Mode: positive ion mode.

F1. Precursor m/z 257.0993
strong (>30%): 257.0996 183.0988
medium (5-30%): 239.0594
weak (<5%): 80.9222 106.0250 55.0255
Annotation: Ion formula probably C10H18NaO6+. Another ion of the same compound would help confirm this. (p = 0.62). Eluted at 1.3 min.
Peak formulas, by exact mass: 183.0988 = C8H16NaO3+ (C2H2O3 lost); 257.0996 = precursor

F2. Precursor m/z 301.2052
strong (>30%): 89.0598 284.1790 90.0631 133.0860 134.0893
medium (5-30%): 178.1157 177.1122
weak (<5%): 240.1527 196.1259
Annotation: The ion is C12H30NO7+. The selected precursor is its M+1 isotope peak. Eluted at 1.4 min.

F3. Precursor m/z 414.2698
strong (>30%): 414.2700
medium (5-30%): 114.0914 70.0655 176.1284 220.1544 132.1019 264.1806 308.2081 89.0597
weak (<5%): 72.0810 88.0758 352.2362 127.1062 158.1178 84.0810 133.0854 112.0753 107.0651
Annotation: Likely formula C18H39NO9 ([M+H]+, ion C18H40NO9+). (p = 0.79). Eluted at 1.5 min.
Peak formulas, by exact mass: 70.0655 = C4H8N+; 72.0810 = C4H10N+; 88.0758 = C4H10NO+; 89.0597 = C4H9O2+; 114.0914 = C6H12NO+; 132.1019 = C6H14NO2+; 176.1284 = C8H18NO3+; 220.1544 = C10H22NO4+ (C8H18O5 lost); 264.1806 = C12H26NO5+ (C6H14O4 lost); 308.2081 = C14H30NO6+ (C4H10O3 lost); 414.2700 = precursor
Possible structures for C18H39NO9 [M+H]+ (probability): OCCOCCOCCNCCOCCOCCOCCOCCOCCO, p=19%; OCCOCCOCCN(CCOCCOCCO)CCOCCOCCO, p=11%; OCCOCCOCCOCCOCCN(CCOCCO)CCOCCO (in silico), p=3%; other, p=67%

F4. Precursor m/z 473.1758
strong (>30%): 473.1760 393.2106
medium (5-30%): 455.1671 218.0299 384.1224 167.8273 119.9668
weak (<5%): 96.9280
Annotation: Likely formula C16H35O12P ([M+Na]+, ion C16H35NaO12P+). Class: Organic phosphoric acids and derivatives. Another ion of the same compound would help confirm this. (p = 0.87). Eluted at 1.7 min.
Peak formulas, by exact mass: 393.2106 = C16H34NaO9+ (HPO3 lost); 455.1671 = C16H33NaO11P+ (H2O lost); 473.1760 = precursor

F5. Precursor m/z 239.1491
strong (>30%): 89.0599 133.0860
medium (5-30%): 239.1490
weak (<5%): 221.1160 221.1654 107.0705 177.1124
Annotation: [M+H]+ of C10H22O6, probably pentaethylene glycol, OCCOCCOCCOCCOCCO. Class: Organooxygen compounds. (p = 0.89). Eluted at 1.8 min.
Peak formulas, by exact mass: 89.0599 = C4H9O2+ (piece *CCOCCO); 133.0860 = C6H13O3+ (piece *CCOCCOCCO); 239.1490 = precursor
Possible structures for C10H22O6 [M+H]+ (probability): pentaethylene glycol, OCCOCCOCCOCCOCCO, p=89%; other, p=11%

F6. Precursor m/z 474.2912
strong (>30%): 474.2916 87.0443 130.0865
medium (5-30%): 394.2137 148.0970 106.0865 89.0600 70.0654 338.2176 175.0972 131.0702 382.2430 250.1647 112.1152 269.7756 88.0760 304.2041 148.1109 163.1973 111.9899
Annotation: By mass alone: 148.0970 C6H14NO3+, 131.0702 C6H11O3+, 130.0865 C6H12NO2+, 106.0865 C4H12NO2+, 89.0600 C4H9O2+, 88.0760 C4H10NO+, 87.0443 C4H7O2+, 70.0654 C4H8N+. Possible markers: 89.0600 (polyethylene glycol unit), 70.0654 (proline immonium). Eluted at 1.9 min.

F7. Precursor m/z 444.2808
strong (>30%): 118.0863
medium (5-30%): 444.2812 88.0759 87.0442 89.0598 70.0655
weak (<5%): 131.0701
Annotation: Tentative formulas, best first: C19H42NO10+, score 0.88. If C19H42NO10+: peaks explained: 89.0598 C4H9O2+, 87.0442 C4H7O2+. Eluted at 1.9 min.

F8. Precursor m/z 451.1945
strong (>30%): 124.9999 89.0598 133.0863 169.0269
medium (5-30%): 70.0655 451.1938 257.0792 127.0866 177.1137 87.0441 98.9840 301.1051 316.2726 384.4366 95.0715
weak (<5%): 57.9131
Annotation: By mass alone: 133.0863 C6H13O3+, 127.0866 C6H11N2O+, 89.0598 C4H9O2+, 87.0441 C4H7O2+, 70.0655 C4H8N+. Possible markers: 133.0863 (polyethylene glycol unit), 89.0598 (polyethylene glycol unit), 70.0655 (proline immonium). Eluted at 2.0 min.

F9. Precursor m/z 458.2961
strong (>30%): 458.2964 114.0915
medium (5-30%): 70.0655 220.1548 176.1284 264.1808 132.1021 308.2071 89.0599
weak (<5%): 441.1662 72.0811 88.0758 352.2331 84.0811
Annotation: Likely formula C20H43NO10 ([M+H]+, ion C20H44NO10+). (p = 0.81). Eluted at 2.1 min.
Peak formulas, by exact mass: 70.0655 = C4H8N+; 72.0811 = C4H10N+; 84.0811 = C5H10N+; 88.0758 = C4H10NO+; 89.0599 = C4H9O2+; 114.0915 = C6H12NO+; 132.1021 = C6H14NO2+; 176.1284 = C8H18NO3+; 220.1548 = C10H22NO4+; 264.1808 = C12H26NO5+ (C8H18O5 lost); 308.2071 = C14H30NO6+ (C6H14O4 lost); 352.2331 = C16H34NO7+ (C4H10O3 lost); 458.2964 = precursor
Possible structures for C20H43NO10 [M+H]+ (probability): OCCOCCOCCOCCNCCOCCOCCOCCOCCOCCO, p=34%; OCCOCCOCCOCCOCCNCCOCCOCCOCCOCCO, p=16%; other, p=50%

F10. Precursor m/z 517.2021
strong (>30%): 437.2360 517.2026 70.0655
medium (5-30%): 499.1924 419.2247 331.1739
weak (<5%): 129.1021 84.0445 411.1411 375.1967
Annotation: Precursor loses H2O to 499.1924, HPO3 to 437.2360, H3PO4 to 419.2247. By mass alone: 70.0655 C4H8N+. Possible markers: 70.0655 (proline immonium). Eluted at 2.2 min.

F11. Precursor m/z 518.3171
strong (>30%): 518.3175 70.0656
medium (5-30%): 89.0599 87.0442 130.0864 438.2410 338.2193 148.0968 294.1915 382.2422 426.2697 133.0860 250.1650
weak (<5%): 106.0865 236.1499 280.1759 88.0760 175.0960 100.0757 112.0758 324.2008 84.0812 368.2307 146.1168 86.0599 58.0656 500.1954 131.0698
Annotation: By mass alone: 148.0968 C6H14NO3+, 133.0860 C6H13O3+, 130.0864 C6H12NO2+, 112.0758 C6H10NO+, 106.0865 C4H12NO2+, 100.0757 C5H10NO+, 89.0599 C4H9O2+, 88.0760 C4H10NO+, 87.0442 C4H7O2+, 86.0599 C4H8NO+, 84.0812 C5H10N+, 70.0656 C4H8N+, 58.0656 C3H8N+. Possible markers: 133.0860 (polyethylene glycol unit), 89.0599 (polyethylene glycol unit), 70.0656 (proline immonium). Eluted at 2.2 min.

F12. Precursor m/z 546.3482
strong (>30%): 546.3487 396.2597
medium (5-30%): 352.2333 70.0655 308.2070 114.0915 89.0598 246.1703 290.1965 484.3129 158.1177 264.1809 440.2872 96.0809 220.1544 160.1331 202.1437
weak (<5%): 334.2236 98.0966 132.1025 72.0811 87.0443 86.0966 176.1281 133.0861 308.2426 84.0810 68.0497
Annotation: Likely formula C24H51NO12 ([M+H]+, ion C24H52NO12+). (p = 0.88). Eluted at 2.2 min.
Peak formulas, by exact mass: 68.0497 = C4H6N+; 70.0655 = C4H8N+; 72.0811 = C4H10N+; 84.0810 = C5H10N+; 86.0966 = C5H12N+; 87.0443 = C4H7O2+; 89.0598 = C4H9O2+; 96.0809 = C6H10N+; 98.0966 = C6H12N+; 114.0915 = C6H12NO+; 132.1025 = C6H14NO2+; 133.0861 = C6H13O3+; 158.1177 = C8H16NO2+; 160.1331 = C8H18NO2+; 176.1281 = C8H18NO3+; 202.1437 = C10H20NO3+; 220.1544 = C10H22NO4+; 246.1703 = C12H24NO4+; 264.1809 = C12H26NO5+; 290.1965 = C14H28NO5+; 308.2070 = C14H30NO6+; 308.2426 = C15H34NO5+; 352.2333 = C16H34NO7+ (C8H18O5 lost); 396.2597 = C18H38NO8+ (C6H14O4 lost); 440.2872 = C20H42NO9+ (C4H10O3 lost); 484.3129 = C22H46NO10+ (C2H6O2 lost); 546.3487 = precursor
Possible structures for C24H51NO12 [M+H]+ (probability): OCCOCCOCCOCCN(CCOCCOCCOCCO)CCOCCOCCOCCO, p=10%; other, p=90%

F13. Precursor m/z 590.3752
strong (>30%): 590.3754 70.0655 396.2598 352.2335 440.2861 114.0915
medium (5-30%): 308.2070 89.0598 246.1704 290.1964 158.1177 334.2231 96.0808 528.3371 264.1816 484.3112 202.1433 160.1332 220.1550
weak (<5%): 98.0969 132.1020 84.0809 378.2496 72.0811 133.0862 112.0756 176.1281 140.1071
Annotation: Ion formula probably C26H56NO13+. (p = 0.59). Eluted at 2.4 min.
Peak formulas, by exact mass: 70.0655 = C4H8N+; 72.0811 = C4H10N+; 84.0809 = C5H10N+; 89.0598 = C4H9O2+; 96.0808 = C6H10N+; 98.0969 = C6H12N+; 112.0756 = C6H10NO+; 114.0915 = C6H12NO+; 132.1020 = C6H14NO2+; 133.0862 = C6H13O3+; 140.1071 = C8H14NO+; 158.1177 = C8H16NO2+; 160.1332 = C8H18NO2+; 176.1281 = C8H18NO3+; 202.1433 = C10H20NO3+; 220.1550 = C10H22NO4+; 246.1704 = C12H24NO4+; 264.1816 = C12H26NO5+; 290.1964 = C14H28NO5+; 308.2070 = C14H30NO6+; 352.2335 = C16H34NO7+; 396.2598 = C18H38NO8+ (C8H18O5 lost); 440.2861 = C20H42NO9+ (C6H14O4 lost); 484.3112 = C22H46NO10+ (C4H10O3 lost); 528.3371 = C24H50NO11+ (C2H6O2 lost); 590.3754 = precursor
Possible structures for C26H55NO13 [M+H]+ (probability): OCCOCCOCCOCCOCCOCCNCCOCCOCCOCCOCCOCCOCCO, p=15%; OCCOCCOCCOCCOCCN(CCOCCOCCOCCO)CCOCCOCCOCCO (in silico), p=9%; other, p=76%

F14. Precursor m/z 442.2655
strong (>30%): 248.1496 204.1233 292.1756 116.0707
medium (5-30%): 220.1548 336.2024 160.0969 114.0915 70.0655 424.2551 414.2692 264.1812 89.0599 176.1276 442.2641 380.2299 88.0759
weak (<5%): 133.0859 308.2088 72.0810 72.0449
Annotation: Likely formula C19H39NO10 ([M+H]+, ion C19H40NO10+). (p = 0.84). Eluted at 2.4 min.
Peak formulas, by exact mass: 70.0655 = C4H8N+; 72.0810 = C4H10N+; 88.0759 = C4H10NO+; 89.0599 = C4H9O2+; 114.0915 = C6H12NO+; 116.0707 = C5H10NO2+; 133.0859 = C6H13O3+; 160.0969 = C7H14NO3+; 176.1276 = C8H18NO3+; 204.1233 = C9H18NO4+; 220.1548 = C10H22NO4+; 248.1496 = C11H22NO5+ (C8H18O5 lost); 264.1812 = C12H26NO5+ (C7H14O5 lost); 292.1756 = C13H26NO6+ (C6H14O4 lost); 336.2024 = C15H30NO7+ (C4H10O3 lost); 414.2692 = C18H40NO9+ (CO lost); 424.2551 = C19H38NO9+ (H2O lost); 442.2641 = precursor
Possible structures for C19H39NO10 [M+H]+ (probability): O=CN(CCOCCOCCOCCO)CCOCCOCCOCCOCCO (in silico), p=19%; other, p=81%

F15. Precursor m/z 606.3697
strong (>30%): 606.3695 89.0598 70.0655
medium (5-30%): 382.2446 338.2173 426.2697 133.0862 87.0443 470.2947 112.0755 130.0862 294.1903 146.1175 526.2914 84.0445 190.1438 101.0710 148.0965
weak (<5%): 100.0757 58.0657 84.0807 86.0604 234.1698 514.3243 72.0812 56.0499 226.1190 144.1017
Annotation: Ion formula probably C26H56NO14+. The call may need more than this one scan. (p = 0.68). Eluted at 2.4 min.
Peak formulas, by exact mass: 87.0443 = C4H7O2+; 89.0598 = C4H9O2+; 133.0862 = C6H13O3+; 190.1438 = C9H20NO3+; 234.1698 = C11H24NO4+; 338.2173 = C15H32NO7+; 382.2446 = C17H36NO8+; 426.2697 = C19H40NO9+ (C7H16O5 lost); 514.3243 = C23H48NO11+ (C3H8O3 lost); 606.3695 = precursor

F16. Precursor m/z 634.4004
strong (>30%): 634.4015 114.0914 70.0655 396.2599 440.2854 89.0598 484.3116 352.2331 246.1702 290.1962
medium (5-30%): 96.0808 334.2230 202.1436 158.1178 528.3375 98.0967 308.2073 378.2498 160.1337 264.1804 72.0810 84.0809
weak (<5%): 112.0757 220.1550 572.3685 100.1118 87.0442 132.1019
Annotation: Ion formula probably C28H60NO14+. (p = 0.67). Eluted at 2.4 min.
Peak formulas, by exact mass: 70.0655 = C4H8N+; 72.0810 = C4H10N+; 84.0809 = C5H10N+; 87.0442 = C4H7O2+; 89.0598 = C4H9O2+; 96.0808 = C6H10N+; 98.0967 = C6H12N+; 100.1118 = C6H14N+; 112.0757 = C6H10NO+; 114.0914 = C6H12NO+; 132.1019 = C6H14NO2+; 158.1178 = C8H16NO2+; 160.1337 = C8H18NO2+; 202.1436 = C10H20NO3+; 220.1550 = C10H22NO4+; 246.1702 = C12H24NO4+; 264.1804 = C12H26NO5+; 290.1962 = C14H28NO5+; 308.2073 = C14H30NO6+; 334.2230 = C16H32NO6+; 352.2331 = C16H34NO7+; 396.2599 = C18H38NO8+; 440.2854 = C20H42NO9+ (C8H18O5 lost); 484.3116 = C22H46NO10+ (C6H14O4 lost); 528.3375 = C24H50NO11+ (C4H10O3 lost); 634.4015 = precursor

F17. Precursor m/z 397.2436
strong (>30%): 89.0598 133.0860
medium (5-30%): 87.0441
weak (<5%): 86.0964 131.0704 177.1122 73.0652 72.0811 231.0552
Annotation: Ion formula probably C18H37O9+. (p = 0.90). Eluted at 2.5 min.
Peak formulas, by exact mass: 87.0441 = C4H7O2+; 89.0598 = C4H9O2+; 131.0704 = C6H11O3+; 133.0860 = C6H13O3+
Possible structures (probability): Nonaethylene glycol, OCCOCCOCCOCCOCCOCCOCCOCCOCCO as [M+H-H2O]+, p=29%; C=COCCOCCOCCOCCOCCOCCOCCOCCO as [M+H]+, p=23%; 1,4,7,10,13,16,19,22,25-nonaoxacycloheptacosane, C1COCCOCCOCCOCCOCCOCCOCCOCCO1 as [M+H]+, p=11%; CCOCCOCCOCCOCCOCCOCCOCCC(=O)OC as [M+H]+, p=6%; other, p=31%

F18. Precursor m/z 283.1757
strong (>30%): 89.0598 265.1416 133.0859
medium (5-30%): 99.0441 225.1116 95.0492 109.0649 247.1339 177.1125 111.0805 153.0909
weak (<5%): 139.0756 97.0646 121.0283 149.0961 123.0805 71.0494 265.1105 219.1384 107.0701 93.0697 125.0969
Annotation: [M+H]+ of C12H26O7, probably Hexaethylene glycol, OCCOCCOCCOCCOCCOCCO. Class: Organooxygen compounds. (p = 0.81). Eluted at 2.5 min.
Peak formulas, by exact mass: 89.0598 = C4H9O2+ (piece *CCOCCO); 95.0492 = C6H7O+ (C6H20O6 lost); 97.0646 = C6H9O+ (C6H18O6 lost); 99.0441 = C5H7O2+ (C7H20O5 lost); 109.0649 = C7H9O+ (C5H18O6 lost); 111.0805 = C7H11O+ (C5H16O6 lost); 121.0283 = C7H5O2+ (C5H22O5 lost); 133.0859 = C6H13O3+ (piece *CCOCCOCCO); 139.0756 = C8H11O2+ (C4H16O5 lost); 149.0961 = C10H13O+ (C2H14O6 lost); 153.0909 = C9H13O2+ (C3H14O5 lost); 177.1125 = C8H17O4+ (piece *CCOCCOCCOCCO)
Possible structures for C12H26O7 [M+H]+ (probability): Hexaethylene glycol, OCCOCCOCCOCCOCCOCCO, p=81%; other, p=19%

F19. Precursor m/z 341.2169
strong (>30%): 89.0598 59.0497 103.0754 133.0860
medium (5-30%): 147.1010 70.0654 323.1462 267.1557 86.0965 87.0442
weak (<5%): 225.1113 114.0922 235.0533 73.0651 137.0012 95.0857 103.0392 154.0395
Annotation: By mass alone: 133.0860 C6H13O3+, 103.0754 C5H11O2+, 89.0598 C4H9O2+, 87.0442 C4H7O2+, 86.0965 C5H12N+, 70.0654 C4H8N+, 59.0497 C3H7O+. Possible markers: 133.0860 (polyethylene glycol unit), 89.0598 (polyethylene glycol unit). Eluted at 2.5 min.

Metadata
Source: Homo sapiens
MS platform: Q Exactive
Preparation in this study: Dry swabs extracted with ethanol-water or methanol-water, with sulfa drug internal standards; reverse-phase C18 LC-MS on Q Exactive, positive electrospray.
Extract: methanol-water (4:1)
Time: day 18
Clinical group: Staphylococcus aureus device infection
Method: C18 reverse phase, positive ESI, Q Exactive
Treatment: bacteriophage therapy with antibiotics
Material: saliva swab
Data set: Bacteriophage
Repository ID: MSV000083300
